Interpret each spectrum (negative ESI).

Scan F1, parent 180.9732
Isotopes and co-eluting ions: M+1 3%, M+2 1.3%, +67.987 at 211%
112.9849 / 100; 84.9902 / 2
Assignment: Likely formula C2HF3O2 ([M-H+HCOONa]-, ion C3HF3NaO4-). Another ion of the same compound would help confirm this. (p = 0.76). RT 35 s. CE 35.
Annotated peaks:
  m/z 112.9849 C2F3O2-

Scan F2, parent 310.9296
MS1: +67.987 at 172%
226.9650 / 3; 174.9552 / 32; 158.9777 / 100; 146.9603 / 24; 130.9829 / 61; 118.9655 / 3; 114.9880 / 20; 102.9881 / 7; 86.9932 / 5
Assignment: Likely inorganic or metal-containing ion. (p = 0.80). RT 35 s. CE 35.

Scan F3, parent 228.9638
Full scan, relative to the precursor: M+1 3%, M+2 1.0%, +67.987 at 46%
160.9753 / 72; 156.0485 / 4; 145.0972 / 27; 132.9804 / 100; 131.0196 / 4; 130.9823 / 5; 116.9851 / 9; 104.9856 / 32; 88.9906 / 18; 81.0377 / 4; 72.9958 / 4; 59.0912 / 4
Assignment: Likely inorganic or metal-containing ion. (p = 0.80). RT 35 s. CE 35.

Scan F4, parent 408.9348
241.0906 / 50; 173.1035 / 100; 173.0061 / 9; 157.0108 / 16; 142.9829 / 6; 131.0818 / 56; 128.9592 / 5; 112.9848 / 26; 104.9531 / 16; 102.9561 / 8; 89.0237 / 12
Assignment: Unknown. The spectrum may be mixed. RT 36 s. CE 35.

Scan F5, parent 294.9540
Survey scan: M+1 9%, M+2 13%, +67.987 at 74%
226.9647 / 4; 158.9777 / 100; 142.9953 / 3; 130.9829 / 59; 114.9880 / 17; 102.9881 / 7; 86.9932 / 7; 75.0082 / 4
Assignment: Likely inorganic or metal-containing ion. (p = 0.80). RT 35 s. CE 35.

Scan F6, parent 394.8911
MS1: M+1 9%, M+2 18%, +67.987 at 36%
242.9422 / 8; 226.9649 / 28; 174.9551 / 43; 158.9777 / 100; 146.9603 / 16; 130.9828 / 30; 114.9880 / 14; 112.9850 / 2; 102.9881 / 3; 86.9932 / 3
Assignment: Likely inorganic or metal-containing ion. (p = 0.80). RT 35 s. CE 35.

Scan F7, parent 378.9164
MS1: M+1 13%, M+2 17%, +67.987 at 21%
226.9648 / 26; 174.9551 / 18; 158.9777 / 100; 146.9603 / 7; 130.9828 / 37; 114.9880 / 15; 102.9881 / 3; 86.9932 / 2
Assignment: Likely inorganic or metal-containing ion. (p = 0.80). RT 35 s. CE 35.

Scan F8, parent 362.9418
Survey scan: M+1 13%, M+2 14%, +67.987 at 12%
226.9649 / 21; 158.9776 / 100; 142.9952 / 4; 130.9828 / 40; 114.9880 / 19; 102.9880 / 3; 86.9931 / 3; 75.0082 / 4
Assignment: Likely inorganic or metal-containing ion. (p = 0.80). RT 35 s. CE 35.

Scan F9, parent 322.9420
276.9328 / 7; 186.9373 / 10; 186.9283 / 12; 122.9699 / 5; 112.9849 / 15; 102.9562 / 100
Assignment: Likely inorganic or metal-containing ion. (p = 0.80) The spectrum may be mixed. RT 33 s. CE 35.

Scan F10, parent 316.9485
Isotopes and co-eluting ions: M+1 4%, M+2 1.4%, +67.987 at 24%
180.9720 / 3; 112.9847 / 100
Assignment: Probably not a sample metabolite as such: salt cluster ion, C5HO6F6Na2-. (p = 0.95). RT 36 s. CE 35.

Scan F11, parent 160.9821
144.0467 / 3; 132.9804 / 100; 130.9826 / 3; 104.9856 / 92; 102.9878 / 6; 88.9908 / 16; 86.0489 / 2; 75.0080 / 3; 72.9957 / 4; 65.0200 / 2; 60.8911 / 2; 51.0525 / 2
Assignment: Likely inorganic or metal-containing ion. (p = 0.80) The spectrum may be mixed. RT 34 s. CE 35.

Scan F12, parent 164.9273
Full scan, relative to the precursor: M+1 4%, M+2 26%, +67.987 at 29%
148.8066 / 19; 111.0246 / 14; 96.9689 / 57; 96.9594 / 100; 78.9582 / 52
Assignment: Likely inorganic or metal-containing ion. A better scan would help confirm this. (p = 0.78). RT 34 s. CE 35.

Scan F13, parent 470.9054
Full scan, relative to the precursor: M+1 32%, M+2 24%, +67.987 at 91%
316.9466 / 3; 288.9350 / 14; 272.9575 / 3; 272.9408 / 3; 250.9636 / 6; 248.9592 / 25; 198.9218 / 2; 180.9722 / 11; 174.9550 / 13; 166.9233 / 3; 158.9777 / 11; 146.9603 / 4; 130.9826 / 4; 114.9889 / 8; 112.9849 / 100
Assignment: Likely inorganic or metal-containing ion. (p = 0.80). RT 33 s. CE 35.

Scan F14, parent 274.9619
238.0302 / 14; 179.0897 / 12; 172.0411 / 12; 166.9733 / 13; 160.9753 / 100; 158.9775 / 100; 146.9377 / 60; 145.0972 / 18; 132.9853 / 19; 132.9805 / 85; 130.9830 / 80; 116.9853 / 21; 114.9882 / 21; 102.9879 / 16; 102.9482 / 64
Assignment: Likely inorganic or metal-containing ion. (p = 0.80) The spectrum may be mixed. RT 34 s. CE 35.

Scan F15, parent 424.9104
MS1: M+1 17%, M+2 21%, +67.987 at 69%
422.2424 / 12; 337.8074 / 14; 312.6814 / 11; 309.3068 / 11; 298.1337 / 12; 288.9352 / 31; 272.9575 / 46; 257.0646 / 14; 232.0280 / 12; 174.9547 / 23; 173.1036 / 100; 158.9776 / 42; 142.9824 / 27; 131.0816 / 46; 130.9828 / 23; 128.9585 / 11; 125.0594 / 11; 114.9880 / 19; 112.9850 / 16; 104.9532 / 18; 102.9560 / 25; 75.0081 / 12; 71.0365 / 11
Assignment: Likely inorganic or metal-containing ion. (p = 0.80). RT 35 s. CE 35.

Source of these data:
Source: Homo sapiens
Acquired on: Thermo Fusion Tribrid Orbitrap
Study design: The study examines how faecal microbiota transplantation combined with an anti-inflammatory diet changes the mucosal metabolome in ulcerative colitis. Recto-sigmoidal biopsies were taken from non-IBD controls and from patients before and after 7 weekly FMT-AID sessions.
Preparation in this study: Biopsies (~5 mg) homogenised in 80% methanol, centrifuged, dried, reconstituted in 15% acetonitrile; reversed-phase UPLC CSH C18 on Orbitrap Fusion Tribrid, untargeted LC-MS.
Treatment: none (non-IBD control)
Clinical group: non-IBD control
Material: colon biopsy
Sample metadata: chromatography: Reversed phase; ACQUITY UPLC CSH C18 (100 x 1 mm, 1.7 um)
Study: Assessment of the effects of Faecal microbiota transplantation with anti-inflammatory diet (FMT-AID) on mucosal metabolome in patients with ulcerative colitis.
